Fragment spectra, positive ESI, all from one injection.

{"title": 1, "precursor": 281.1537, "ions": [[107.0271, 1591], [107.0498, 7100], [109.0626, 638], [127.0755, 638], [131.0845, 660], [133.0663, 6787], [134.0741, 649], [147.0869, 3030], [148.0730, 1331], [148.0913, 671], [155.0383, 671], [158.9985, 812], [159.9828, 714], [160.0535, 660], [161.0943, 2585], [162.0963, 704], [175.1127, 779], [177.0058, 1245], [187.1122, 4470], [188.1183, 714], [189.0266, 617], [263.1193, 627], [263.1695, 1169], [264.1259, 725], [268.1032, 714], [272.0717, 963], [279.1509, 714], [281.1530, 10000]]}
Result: Best ion formula, uncertain: C19H21O2+. Estimated probability 0.60. RT = 3.1 min.
Peak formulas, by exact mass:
- 107.0498: C7H7O+ loss of C12H14O
- 127.0755: C7H11O2+ loss of C12H10
- 131.0845: C10H11+ loss of C9H10O2
- 133.0663: C9H9O+ loss of C10H12O
- 161.0943: C11H13O+ loss of C8H8O
- 175.1127: C12H15O+ loss of C7H6O
- 187.1122: C13H15O+ loss of C6H6O
- 281.1530: precursor

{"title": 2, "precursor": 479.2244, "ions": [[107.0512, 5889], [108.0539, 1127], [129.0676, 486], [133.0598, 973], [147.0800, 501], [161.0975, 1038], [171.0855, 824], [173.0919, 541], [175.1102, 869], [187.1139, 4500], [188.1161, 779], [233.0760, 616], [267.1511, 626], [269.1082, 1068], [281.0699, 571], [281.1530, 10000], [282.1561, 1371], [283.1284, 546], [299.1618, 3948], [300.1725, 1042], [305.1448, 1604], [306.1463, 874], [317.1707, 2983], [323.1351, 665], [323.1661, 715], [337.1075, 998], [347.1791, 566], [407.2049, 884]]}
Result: [M+H]+ of C25H34O9; a weak lead is OCC1OC(OC(CCc2ccc(O)cc2)CC(O)CCc2ccc(O)cc2)C(O)C(O)C1O or something close to it. Estimated probability 0.51. RT = 3.1 min.
Peak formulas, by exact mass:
- 147.0800: C10H11O+
- 161.0975: C11H13O+
- 175.1102: C12H15O+
- 187.1139: C13H15O+
- 281.1530: C19H21O2+ loss of C6H14O7
- 299.1618: C19H23O3+ loss of C6H12O6
- 323.1351: C13H23O9+ loss of C12H12
- 323.1661: C14H27O8+ loss of C11H8O
- 407.2049: C22H31O7+ loss of C3H4O2
Structure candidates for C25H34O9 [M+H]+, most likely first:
- OCC1OC(OC(CCc2ccc(O)cc2)CC(O)CCc2ccc(O)cc2)C(O)C(O)C1O 32%
- OCC1OC(OC(CCc2ccc(O)cc2)C(O)CCCc2ccc(O)cc2)C(O)C(O)C1O 4%
- not listed 64%

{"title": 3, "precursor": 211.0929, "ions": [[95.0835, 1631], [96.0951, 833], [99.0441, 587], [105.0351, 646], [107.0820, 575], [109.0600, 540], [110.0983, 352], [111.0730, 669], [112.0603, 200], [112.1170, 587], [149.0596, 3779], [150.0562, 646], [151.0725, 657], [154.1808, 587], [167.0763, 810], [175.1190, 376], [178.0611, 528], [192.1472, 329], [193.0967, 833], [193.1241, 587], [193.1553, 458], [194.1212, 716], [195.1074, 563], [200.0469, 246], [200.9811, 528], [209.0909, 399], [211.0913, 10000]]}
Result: Best ion formula, uncertain: C9H16NaO4+. RT = 3.2 min

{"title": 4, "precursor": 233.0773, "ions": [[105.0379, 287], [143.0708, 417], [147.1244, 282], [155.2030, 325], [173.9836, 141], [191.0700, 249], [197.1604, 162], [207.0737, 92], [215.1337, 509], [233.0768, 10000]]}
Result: Best ion formula, uncertain: C11H14NaO4+. Another ion of the same compound would help confirm this. RT = 3.2 min

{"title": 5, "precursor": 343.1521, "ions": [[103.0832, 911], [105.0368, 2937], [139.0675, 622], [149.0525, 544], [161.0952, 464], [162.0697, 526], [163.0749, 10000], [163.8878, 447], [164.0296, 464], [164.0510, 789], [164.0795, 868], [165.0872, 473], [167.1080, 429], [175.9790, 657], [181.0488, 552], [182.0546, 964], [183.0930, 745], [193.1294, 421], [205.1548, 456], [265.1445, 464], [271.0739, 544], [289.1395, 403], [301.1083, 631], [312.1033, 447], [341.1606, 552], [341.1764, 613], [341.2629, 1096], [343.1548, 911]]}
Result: [M+H]+ of C20H22O5; best candidate, uncertain: Di(propylene glycol) dibenzoate, CC(COCC(C)OC(=O)c1ccccc1)OC(=O)c1ccccc1. Estimated probability 0.52. RT = 3.2 min.
Peak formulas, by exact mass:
- 161.0952: C11H13O+ loss of C9H10O4
- 163.0749: C10H11O2+ loss of C10H12O3
- 167.1080: C10H15O2+ loss of C10H8O3
- 181.0488: C9H9O4+ loss of C11H14O
- 301.1083: C17H17O5+ loss of C3H6
- 343.1548: precursor
Structure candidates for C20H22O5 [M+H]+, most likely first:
- Di(propylene glycol) dibenzoate, CC(COCC(C)OC(=O)c1ccccc1)OC(=O)c1ccccc1 52%
- 2-(2-benzoyloxypropoxy)propyl benzoate, CC(COC(=O)c1ccccc1)OCC(C)OC(=O)c1ccccc1 8%
- 3-(3-benzoyloxypropoxy)propyl benzoate, O=C(OCCCOCCCOC(=O)c1ccccc1)c1ccccc1 6%
- not listed 34%

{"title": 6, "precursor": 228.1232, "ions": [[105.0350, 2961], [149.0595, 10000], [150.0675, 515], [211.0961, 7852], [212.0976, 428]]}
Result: [M+NH4]+ of C11H14O4, probably 2-(2-Hydroxyethoxy)ethyl benzoate, O=C(OCCOCCO)c1ccccc1. Likely class: Benzene and substituted derivatives. Estimated probability 0.79. RT = 3.3 min.
Peak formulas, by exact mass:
- 105.0350: C7H5O+ benzoyl
- 149.0595: C9H9O2+ loss of C2H9NO2
- 211.0961: C11H15O4+ loss of NH3
Structure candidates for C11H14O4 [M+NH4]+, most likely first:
- 2-(2-Hydroxyethoxy)ethyl benzoate, O=C(OCCOCCO)c1ccccc1 79%
- not listed 21%

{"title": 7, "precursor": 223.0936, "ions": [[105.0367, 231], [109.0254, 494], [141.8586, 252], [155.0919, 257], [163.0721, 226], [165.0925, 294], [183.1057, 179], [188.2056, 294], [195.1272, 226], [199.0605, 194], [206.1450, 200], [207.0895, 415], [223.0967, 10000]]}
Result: Composition C10H16NaO4+; not identified further. Another ion of the same compound would help confirm this. RT = 3.3 min

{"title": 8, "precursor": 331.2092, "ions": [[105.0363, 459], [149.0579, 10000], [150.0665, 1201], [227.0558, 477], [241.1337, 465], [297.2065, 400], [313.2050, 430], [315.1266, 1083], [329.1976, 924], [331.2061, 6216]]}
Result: C15H32NaO6+; most likely C15H32O6 as [M+Na]+. No structure assigned. Likely class: Organooxygen compounds. Another ion of the same compound would help confirm this. Estimated probability 0.84. RT = 3.3 min

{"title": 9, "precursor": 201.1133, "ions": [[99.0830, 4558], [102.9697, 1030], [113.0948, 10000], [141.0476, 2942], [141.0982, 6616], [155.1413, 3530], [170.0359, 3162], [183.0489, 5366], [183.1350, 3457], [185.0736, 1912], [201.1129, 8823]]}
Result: Composition C10H17O4+; not identified further. A better scan would help confirm this. RT = 3.3 min

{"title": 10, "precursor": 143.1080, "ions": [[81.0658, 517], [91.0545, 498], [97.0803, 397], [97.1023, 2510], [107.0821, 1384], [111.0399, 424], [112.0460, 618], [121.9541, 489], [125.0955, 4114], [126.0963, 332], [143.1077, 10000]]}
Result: C8H15O2+; most likely C8H14O2 as [M+H]+. No structure assigned. Likely class: Lactones. A better scan would help confirm this. Estimated probability 0.88. RT = 3.3 min.
Peak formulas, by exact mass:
- 91.0545: C7H7+ loss of CH8O2
- 97.1023: C7H13+ loss of CH2O2
- 125.0955: C8H13O+ loss of H2O
- 143.1077: precursor
Structure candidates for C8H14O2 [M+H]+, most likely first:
- CCCC1CCCC(=O)O1 31%
- gamma-Octanolactone, CCCCC1CCC(=O)O1 10%
- not listed 59%

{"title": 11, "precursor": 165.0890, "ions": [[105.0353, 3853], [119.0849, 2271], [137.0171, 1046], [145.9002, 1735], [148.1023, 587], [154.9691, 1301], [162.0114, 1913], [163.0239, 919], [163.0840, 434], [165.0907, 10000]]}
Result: Best ion formula, uncertain: C10H13O2+. A better scan would help confirm this. RT = 3.4 min

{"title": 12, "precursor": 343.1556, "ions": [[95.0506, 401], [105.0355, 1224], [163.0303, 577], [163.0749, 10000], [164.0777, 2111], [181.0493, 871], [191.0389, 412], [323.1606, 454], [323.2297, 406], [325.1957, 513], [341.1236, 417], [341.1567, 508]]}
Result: [M+H]+ of C20H22O5; best candidate, uncertain: Di(propylene glycol) dibenzoate, CC(COCC(C)OC(=O)c1ccccc1)OC(=O)c1ccccc1. Estimated probability 0.53. RT = 3.4 min.
Peak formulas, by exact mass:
- 95.0506: C6H7O+
- 163.0749: C10H11O2+ loss of C10H12O3
- 181.0493: C9H9O4+ loss of C11H14O
Structure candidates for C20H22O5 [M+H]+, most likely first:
- Di(propylene glycol) dibenzoate, CC(COCC(C)OC(=O)c1ccccc1)OC(=O)c1ccccc1 53%
- 2-(2-benzoyloxypropoxy)propyl benzoate, CC(COC(=O)c1ccccc1)OCC(C)OC(=O)c1ccccc1 4%
- not listed 43%

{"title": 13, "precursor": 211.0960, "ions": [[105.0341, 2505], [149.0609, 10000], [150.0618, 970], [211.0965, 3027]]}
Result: [M+H]+ of C11H14O4, probably 2-(2-Hydroxyethoxy)ethyl benzoate, O=C(OCCOCCO)c1ccccc1. Likely class: Benzene and substituted derivatives. A better scan would help confirm this. Estimated probability 0.75. RT = 3.4 min.
Peak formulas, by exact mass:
- 105.0341: C7H5O+ benzoyl
- 149.0609: C9H9O2+ loss of C2H6O2
- 211.0965: precursor
Structure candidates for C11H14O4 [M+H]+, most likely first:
- 2-(2-Hydroxyethoxy)ethyl benzoate, O=C(OCCOCCO)c1ccccc1 75%
- not listed 25%

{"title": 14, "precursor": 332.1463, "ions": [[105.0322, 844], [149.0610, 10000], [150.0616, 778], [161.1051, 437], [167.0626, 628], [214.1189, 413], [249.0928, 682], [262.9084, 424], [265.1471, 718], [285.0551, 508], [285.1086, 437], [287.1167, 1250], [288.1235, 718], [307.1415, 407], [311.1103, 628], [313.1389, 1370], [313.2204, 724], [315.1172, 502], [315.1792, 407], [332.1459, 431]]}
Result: C18H22NO5+; most likely C18H21NO5 as [M+H]+. No structure assigned. A better scan would help confirm this. Estimated probability 0.71. RT = 3.4 min.
Peak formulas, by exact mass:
- 105.0322: C7H5O+
- 149.0610: C9H9O2+ loss of C9H13NO3
- 249.0928: C17H13O2+ loss of CH9NO3
- 288.1235: C16H18NO4+ loss of C2H4O
- 332.1459: precursor

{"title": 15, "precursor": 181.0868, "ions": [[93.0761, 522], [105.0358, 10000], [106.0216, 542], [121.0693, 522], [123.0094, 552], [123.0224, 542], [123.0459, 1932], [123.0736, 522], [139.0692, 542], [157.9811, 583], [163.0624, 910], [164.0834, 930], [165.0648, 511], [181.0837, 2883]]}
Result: Composition C10H13O3+; not identified further. A better scan would help confirm this. Some main peaks are unassigned, so the spectrum may be mixed. RT = 3.4 min

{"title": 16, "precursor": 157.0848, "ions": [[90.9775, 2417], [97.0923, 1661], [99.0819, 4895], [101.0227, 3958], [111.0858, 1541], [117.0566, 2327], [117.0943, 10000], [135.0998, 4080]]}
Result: Best ion formula, uncertain: C8H13O3+. A better scan would help confirm this. Some main peaks are unassigned, so the spectrum may be mixed. RT = 3.4 min

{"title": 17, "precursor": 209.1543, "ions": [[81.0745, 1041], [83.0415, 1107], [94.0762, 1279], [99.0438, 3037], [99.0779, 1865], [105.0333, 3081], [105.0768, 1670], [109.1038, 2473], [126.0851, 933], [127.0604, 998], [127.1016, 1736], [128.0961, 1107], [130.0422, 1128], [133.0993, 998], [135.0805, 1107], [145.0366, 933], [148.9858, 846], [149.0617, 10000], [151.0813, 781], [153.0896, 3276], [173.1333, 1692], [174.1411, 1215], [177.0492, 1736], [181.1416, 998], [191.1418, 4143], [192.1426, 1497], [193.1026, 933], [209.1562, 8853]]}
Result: Best ion formula, uncertain: C13H21O2+. RT = 3.5 min

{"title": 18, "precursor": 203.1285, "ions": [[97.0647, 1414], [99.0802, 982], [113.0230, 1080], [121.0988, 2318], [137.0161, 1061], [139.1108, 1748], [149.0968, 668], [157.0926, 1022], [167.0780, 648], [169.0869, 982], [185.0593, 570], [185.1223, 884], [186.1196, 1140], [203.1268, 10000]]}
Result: C10H19O4+; most likely C10H18O4 as [M+H]+. No structure assigned. RT = 3.5 min

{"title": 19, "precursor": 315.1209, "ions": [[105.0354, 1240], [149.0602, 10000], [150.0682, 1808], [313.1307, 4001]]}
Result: [M+H]+ of C18H18O5, probably Diethylene glycol dibenzoate, O=C(OCCOCCOC(=O)c1ccccc1)c1ccccc1. Likely class: Benzene and substituted derivatives. A better scan would help confirm this. Estimated probability 0.84. RT = 3.5 min.
Peak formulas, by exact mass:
- 149.0602: C9H9O2+ loss of C9H10O3
Structure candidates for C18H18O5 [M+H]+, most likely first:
- Diethylene glycol dibenzoate, O=C(OCCOCCOC(=O)c1ccccc1)c1ccccc1 84%
- not listed 16%

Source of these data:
Source given for the study: environmental samples
MS platform: maXis
This injection: setting: semi-arid steppe facility; method: reverse phase C18, positive ESI, maXis II; treatment: cadaver decomposition; material: soil swab near human cadaver
Title: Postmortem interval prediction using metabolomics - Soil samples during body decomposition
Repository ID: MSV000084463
